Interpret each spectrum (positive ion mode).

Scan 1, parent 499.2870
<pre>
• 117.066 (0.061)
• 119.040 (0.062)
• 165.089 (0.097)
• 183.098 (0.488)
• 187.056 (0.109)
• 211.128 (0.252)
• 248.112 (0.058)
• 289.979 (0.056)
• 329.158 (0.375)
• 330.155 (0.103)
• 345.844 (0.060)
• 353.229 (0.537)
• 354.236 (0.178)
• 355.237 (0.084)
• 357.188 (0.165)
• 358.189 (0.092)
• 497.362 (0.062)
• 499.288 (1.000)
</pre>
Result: Tentatively CCCCCCCC(CC(=O)O)OC(=O)CC(CCCCC)OC1OC(C)C(O)C(O)C1O or a related isomer (C24H44O9, [M+Na]+). Estimated probability 0.52. tR 402 s.
Candidates for C24H44O9 [M+Na]+, with the chance of each: CCCCCCCC(CC(=O)O)OC(=O)CC(CCCCC)OC1OC(C)C(O)C(O)C1O (14%); CCCCCCCC(CC(=O)OC(CCCCC)CC(=O)O)OC1OC(C)C(O)C(O)C1O (in silico) (5%); not listed (81%)
Annotated peaks: 165.089: C8H14NaO2+; 183.098: C8H16NaO3+; 187.056: C6H12NaO5+; 353.229: C18H34NaO5+; 499.288: C24H44NaO9+ (precursor)

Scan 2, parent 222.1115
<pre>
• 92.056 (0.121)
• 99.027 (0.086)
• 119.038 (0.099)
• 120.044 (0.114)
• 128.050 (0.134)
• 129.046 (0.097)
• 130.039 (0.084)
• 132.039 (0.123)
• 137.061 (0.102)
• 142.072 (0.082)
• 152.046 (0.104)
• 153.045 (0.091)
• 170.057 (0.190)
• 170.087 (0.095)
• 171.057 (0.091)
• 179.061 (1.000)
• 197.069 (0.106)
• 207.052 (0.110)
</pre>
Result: Best ion formula, uncertain: C12H16NO3+. This scan alone may not settle the call. Much of the strong signal is not assigned to this ion. tR 301 s.

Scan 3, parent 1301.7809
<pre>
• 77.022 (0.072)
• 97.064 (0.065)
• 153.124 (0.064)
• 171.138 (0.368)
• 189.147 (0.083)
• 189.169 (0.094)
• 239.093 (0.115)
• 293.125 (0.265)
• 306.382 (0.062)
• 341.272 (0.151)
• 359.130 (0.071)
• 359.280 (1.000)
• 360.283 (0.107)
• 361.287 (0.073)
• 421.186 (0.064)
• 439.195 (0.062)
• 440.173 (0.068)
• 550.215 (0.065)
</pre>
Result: C64H117O26+; most likely C64H116O26 as [M+H]+. No structure assigned. This scan alone may not settle the call. Estimated probability 0.75. tR 418 s.
Annotated peaks: 97.064: C6H9O+; 171.138: C10H19O2+; 189.147: C10H21O3+; 239.093: C12H15O5+; 293.125: C12H21O8+; 359.130: C23H19O4+; 359.280: C20H39O5+; 421.186: C22H29O8+; 439.195: C22H31O9+

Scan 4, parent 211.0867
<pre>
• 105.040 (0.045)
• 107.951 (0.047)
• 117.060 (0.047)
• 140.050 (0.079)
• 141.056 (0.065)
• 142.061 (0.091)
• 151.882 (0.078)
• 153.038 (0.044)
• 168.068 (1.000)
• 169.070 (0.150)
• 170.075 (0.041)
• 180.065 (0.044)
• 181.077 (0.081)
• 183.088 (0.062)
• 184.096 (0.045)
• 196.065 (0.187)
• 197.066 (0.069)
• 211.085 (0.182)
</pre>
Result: C13H11N2O+; most likely C13H10N2O as [M+H]+. No structure assigned. This scan alone may not settle the call. Estimated probability 0.82. tR 49 s.
Candidates, with the chance of each: Pyocyanin, C[n+]1c2ccccc2nc2c([O-])cccc21 as [M+H]+ (21%); 1-Methoxyphenazine, COc1cccc2nc3ccccc3nc12 as [M+H]+ (12%); C[n+]1c2ccccc2nc2cc(O)ccc21 as [M]+ (11%); not listed (56%)
Annotated peaks: 140.050: C10H6N+; 181.077: C12H9N2+; 211.085: C13H11N2O+ (precursor)

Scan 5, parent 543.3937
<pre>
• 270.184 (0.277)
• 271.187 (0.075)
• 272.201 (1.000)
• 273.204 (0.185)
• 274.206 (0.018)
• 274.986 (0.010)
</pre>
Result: Best ion formula, uncertain: C36H51N2O2+. Estimated probability 0.82. tR 377 s.
Annotated peaks: 270.184: C18H24NO+; 272.201: C18H26NO+

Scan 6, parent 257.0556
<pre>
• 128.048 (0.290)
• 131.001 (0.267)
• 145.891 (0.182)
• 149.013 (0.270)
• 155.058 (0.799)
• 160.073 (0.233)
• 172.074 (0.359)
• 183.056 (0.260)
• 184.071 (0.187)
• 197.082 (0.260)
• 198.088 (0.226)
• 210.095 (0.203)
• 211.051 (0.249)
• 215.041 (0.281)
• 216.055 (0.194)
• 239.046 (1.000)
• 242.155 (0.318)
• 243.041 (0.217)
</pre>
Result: C13H9N2O4+; most likely C13H8N2O4 as [M+H]+. No structure assigned. Much of the strong signal is not assigned to this ion. tR 265 s.

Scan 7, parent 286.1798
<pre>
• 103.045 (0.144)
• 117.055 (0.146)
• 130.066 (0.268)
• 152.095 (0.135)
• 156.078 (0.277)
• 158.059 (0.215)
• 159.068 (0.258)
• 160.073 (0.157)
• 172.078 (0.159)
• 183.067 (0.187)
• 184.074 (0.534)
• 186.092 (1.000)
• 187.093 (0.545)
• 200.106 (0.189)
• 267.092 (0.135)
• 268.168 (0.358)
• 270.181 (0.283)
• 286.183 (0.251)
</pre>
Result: Losses from the precursor: H2O to 268.168. Low-mass fragments fit 130.066 C9H8N+. Possible markers: 130.066 (indole methylene). tR 294 s.

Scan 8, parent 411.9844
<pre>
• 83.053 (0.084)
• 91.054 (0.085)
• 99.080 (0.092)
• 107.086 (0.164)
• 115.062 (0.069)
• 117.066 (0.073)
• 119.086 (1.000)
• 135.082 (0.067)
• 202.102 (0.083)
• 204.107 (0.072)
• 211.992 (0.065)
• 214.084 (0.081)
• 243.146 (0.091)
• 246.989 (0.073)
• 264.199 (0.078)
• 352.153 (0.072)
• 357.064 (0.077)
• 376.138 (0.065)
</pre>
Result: Low-mass fragments fit 119.086 C9H11+, 107.086 C8H11+. tR 365 s.

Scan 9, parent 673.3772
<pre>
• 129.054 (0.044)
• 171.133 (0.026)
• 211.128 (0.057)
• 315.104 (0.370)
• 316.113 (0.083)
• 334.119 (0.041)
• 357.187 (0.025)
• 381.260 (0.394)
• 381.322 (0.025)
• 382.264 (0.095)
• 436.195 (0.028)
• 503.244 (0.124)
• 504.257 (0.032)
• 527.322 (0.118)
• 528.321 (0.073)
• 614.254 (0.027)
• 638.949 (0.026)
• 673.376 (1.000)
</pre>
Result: Tentatively Rha-Rha-C10-C10, CCCCCCCC(CC(=O)O)OC(=O)CC(CCCCCCC)OC1OC(C)C(O)C(O)C1OC1OC(C)C(O)C(O)C1O or a related isomer (C32H58O13, [M+Na]+). Class: Fatty Acyls. Estimated probability 0.63. tR 412 s.
Candidates for C32H58O13 [M+Na]+, with the chance of each: Rha-Rha-C10-C10, CCCCCCCC(CC(=O)O)OC(=O)CC(CCCCCCC)OC1OC(C)C(O)C(O)C1OC1OC(C)C(O)C(O)C1O (63%); CCCCCCCC(CC(=O)O)OC(=O)CC(CCCCCCC)OC1OC(C)C(O)C(OC2OC(C)C(O)C(O)C2O)C1O (6%); CCCCCCCC(CC(=O)O)OC(=O)CC(CCCCCCC)OC1(OC2OC(C)C(O)C(O)C2O)COC(C)C(O)C1O (5%); CCCCCC(C)C(CC(=O)O)OC(=O)CC(OC1OC(C)C(O)C(O)C1OC1OC(C)C(O)C(O)C1O)C(C)CCCCC (4%); not listed (22%)
Annotated peaks: 129.054: C6H9O3+; 381.260: C20H38NaO5+; 503.244: C22H40NaO11+; 673.376: C32H58NaO13+ (precursor)

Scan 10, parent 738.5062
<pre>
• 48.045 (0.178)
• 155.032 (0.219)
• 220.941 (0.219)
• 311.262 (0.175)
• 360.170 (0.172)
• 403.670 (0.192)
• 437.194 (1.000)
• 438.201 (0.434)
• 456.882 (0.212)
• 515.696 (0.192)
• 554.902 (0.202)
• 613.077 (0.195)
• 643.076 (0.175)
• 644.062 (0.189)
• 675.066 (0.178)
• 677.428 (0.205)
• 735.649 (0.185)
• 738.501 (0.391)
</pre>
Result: Best ion formula, uncertain: C41H73NO8P+. This scan alone may not settle the call. tR 372 s.

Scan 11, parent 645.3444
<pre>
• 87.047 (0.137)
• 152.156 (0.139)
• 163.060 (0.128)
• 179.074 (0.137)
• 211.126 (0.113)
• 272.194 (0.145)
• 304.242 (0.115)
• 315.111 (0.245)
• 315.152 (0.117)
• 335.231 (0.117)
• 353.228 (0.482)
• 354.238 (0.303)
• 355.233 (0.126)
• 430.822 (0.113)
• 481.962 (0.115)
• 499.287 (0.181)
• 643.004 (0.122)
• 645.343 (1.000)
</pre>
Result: Best ion formula, uncertain: C30H54NaO13+. This scan alone may not settle the call. tR 377 s.

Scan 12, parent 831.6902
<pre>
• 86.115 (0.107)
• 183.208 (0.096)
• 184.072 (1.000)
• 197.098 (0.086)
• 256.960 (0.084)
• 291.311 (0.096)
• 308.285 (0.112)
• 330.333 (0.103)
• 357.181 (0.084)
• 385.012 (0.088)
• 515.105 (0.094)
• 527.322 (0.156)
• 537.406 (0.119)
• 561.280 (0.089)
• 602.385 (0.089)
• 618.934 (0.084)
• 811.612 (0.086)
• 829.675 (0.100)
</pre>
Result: Tentatively the lipid SM 42:0;O4 (C47H97N2O8P, [M+H-H2O]+). This scan alone may not settle the call. Estimated probability 0.69. tR 451 s.
Annotated peaks: 184.072: C5H15NO4P+; 197.098: C14H13O+; 537.406: C27H58N2O6P+

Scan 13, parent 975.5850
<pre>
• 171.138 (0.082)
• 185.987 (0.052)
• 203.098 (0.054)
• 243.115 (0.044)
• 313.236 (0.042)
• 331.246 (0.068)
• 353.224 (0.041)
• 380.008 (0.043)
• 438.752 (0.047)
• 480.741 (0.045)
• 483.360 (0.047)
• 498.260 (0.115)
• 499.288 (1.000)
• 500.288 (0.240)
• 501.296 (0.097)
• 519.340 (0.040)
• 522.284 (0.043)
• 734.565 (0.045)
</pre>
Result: Tentatively CCCCCCCC(CC(=O)O)OC(=O)CC(CCCCC)OC1OC(C)C(O)C(O)C1O or a related isomer (C24H44O9, [2M+Na]+). Class: Fatty Acyls. Another ion of the same compound would help confirm this. Estimated probability 0.52. tR 403 s.
Annotated peaks: 171.138: C10H19O2+; 331.246: C18H35O5+

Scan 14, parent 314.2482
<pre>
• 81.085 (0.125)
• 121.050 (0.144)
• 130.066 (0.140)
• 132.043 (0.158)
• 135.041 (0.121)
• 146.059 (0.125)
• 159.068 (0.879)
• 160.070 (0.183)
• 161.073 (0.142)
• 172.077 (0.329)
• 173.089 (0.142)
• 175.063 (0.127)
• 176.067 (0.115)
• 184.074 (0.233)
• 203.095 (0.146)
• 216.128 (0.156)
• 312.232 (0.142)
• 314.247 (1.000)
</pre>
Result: Best ion formula, uncertain: C21H32NO+. tR 440 s.

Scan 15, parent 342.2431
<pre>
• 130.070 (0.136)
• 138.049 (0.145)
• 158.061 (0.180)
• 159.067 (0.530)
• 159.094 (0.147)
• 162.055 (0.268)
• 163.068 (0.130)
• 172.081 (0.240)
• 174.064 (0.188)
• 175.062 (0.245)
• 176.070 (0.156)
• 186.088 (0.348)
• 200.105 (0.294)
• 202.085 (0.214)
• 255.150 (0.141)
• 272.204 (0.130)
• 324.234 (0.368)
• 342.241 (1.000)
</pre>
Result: The ion is C22H32NO2+. tR 438 s.

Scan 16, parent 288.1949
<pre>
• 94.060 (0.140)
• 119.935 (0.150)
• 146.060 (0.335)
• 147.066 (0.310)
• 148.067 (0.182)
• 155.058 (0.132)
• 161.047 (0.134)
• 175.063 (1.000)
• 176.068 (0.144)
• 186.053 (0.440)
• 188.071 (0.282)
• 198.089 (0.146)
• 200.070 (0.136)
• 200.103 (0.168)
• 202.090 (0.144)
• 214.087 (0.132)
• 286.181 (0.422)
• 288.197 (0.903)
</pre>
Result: Best ion formula, uncertain: C18H26NO2+. tR 470 s.

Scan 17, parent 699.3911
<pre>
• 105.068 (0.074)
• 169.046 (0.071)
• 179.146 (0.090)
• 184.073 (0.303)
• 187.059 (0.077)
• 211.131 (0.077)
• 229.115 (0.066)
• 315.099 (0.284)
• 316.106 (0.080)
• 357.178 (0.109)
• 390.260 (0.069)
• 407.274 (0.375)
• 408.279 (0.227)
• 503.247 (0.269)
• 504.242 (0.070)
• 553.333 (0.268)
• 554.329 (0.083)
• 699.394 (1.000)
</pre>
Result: Losses from the precursor: C6H10O4 to 553.333. Tentative formulas, best first: C41H52FN4O5+ 0.35. tR 435 s.

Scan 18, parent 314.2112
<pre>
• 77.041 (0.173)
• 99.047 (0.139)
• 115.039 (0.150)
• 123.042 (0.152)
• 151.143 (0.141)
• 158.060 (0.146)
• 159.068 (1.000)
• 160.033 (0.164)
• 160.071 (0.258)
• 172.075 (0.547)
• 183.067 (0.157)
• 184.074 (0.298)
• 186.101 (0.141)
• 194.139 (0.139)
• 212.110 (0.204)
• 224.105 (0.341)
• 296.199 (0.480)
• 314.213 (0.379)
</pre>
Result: The ion is C20H28NO2+. Much of the strong signal is not assigned to this ion. tR 341 s.

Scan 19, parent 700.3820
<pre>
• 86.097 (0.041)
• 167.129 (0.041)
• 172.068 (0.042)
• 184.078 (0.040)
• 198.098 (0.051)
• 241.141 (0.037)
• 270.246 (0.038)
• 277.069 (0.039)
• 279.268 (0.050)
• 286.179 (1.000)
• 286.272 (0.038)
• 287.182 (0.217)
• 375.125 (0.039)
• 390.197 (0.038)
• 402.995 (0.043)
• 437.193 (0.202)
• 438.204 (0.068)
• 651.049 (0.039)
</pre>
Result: No confident match or formula. tR 366 s.

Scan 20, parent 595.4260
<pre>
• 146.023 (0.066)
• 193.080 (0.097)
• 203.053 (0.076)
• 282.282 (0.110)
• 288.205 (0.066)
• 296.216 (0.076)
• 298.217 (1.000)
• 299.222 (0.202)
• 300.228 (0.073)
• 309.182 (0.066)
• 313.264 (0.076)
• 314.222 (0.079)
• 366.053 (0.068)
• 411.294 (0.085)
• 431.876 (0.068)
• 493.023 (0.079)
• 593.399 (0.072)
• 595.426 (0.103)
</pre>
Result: Best ion formula, uncertain: C40H55N2O2+. This scan alone may not settle the call. Estimated probability 0.79. tR 397 s.
Annotated peaks: 298.217: C20H28NO+; 313.264: C21H33N2+; 595.426: C40H55N2O2+ (precursor)

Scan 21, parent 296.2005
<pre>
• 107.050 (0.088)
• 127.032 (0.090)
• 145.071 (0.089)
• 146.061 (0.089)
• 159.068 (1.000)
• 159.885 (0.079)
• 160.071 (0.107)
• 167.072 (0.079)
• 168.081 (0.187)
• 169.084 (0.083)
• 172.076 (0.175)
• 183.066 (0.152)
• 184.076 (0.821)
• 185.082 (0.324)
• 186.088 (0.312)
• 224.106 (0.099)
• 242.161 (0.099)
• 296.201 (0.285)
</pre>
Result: Tentative formulas, best first: C20H26NO+ 0.81. The first would be C20H25NO as [M+H]+. Assuming C20H26NO+: fragments: 224.106 C15H14NO+, 184.076 C12H10NO+, 172.076 C11H10NO+, 168.081 C12H10N+, 146.061 C9H8NO+, 107.050 C7H7O+. tR 369 s.

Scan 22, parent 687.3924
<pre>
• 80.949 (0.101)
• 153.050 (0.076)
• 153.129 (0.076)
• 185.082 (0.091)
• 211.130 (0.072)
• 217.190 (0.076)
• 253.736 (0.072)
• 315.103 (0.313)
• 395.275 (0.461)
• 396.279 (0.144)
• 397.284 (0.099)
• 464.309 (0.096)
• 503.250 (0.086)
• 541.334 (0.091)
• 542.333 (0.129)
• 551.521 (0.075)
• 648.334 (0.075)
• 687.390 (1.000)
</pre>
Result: Best ion formula, uncertain: C33H60NaO13+. Estimated probability 0.76. tR 434 s.
Candidates for C33H60O13 [M+Na]+, with the chance of each: CCCCCCCC(CC(=O)O)OC(=O)CC(CCCCCCC)OC1OC(C)C(O)C(OC2OC(C)C(O)C(O)C2CO)C1O (7%); CCCCCCCC(CC(=O)OC)OC(=O)CC(CCCCCCC)OC1OC(C)C(O)C(O)C1OC1OC(C)C(O)C(O)C1O (in silico) (3%); not listed (90%)
Annotated peaks: 153.129: C10H17O+; 185.082: C9H13O4+; 211.130: C10H20NaO3+; 395.275: C21H40NaO5+; 541.334: C27H50NaO9+; 687.390: C33H60NaO13+ (precursor)

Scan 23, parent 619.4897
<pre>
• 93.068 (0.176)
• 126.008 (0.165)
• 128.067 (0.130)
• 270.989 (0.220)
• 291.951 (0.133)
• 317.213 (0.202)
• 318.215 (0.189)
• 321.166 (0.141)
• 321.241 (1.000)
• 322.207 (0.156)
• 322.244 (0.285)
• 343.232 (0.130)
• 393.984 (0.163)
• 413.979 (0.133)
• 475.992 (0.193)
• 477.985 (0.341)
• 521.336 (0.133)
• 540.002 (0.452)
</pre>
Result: The ion is C36H68NaO6+. This scan alone may not settle the call. Much of the strong signal is not assigned to this ion. tR 432 s.

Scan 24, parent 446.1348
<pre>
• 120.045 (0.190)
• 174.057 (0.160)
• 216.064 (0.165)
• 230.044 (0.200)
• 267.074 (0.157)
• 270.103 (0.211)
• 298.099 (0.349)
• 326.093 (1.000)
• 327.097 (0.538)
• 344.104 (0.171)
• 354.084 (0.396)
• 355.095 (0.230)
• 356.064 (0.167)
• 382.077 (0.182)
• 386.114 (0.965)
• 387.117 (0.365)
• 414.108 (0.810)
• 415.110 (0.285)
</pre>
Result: C24H20N3O6+; most likely C24H19N3O6 as [M+H]+. No structure assigned. Estimated probability 0.73. tR 228 s.
Candidates for C24H19N3O6 [M+H]+, with the chance of each: COC(=O)C(=O)c1c(C(=O)OC)nc2[nH]n(-c3ccccc3)c(=O)c2c1Cc1ccccc1 (18%); Lycogarbin-A, COC(=O)c1[nH]c(C(=O)OC)c(-c2c[nH]c3ccc(O)cc23)c1-c1c[nH]c2ccc(O)cc12 (15%); COC(=O)c1ccccc1Nc1cc2c(cc1Nc1ccccc1C(=O)OC)C(=O)NC2=O (5%); not listed (62%)
Annotated peaks: 120.045: C7H6NO+; 230.044: C12H8NO4+; 270.103: C18H12N3+; 326.093: C20H12N3O2+; 327.097: C17H15N2O5+; 344.104: C20H14N3O3+; 386.114: C22H16N3O4+; 414.108: C23H16N3O5+

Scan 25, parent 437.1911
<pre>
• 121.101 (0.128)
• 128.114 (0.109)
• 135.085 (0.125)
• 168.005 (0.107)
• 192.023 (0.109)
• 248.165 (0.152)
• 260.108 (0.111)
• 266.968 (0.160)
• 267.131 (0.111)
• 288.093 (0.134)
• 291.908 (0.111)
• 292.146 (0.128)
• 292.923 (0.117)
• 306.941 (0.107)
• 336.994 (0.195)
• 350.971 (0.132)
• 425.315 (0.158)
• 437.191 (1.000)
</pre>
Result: Best ion formula, uncertain: C24H30NaO6+. This scan alone may not settle the call. Much of the strong signal is not assigned to this ion. tR 364 s.

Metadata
Organism listed for the study: Homo sapiens
Mass spectrometer: maXis
Study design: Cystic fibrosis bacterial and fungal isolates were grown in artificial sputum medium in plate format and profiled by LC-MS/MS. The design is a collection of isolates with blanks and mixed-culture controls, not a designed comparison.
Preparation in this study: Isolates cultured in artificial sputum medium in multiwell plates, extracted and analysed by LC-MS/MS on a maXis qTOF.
Medium: artificial sputum medium
Material: culture
Data set: CF Strains ASM Media
MassIVE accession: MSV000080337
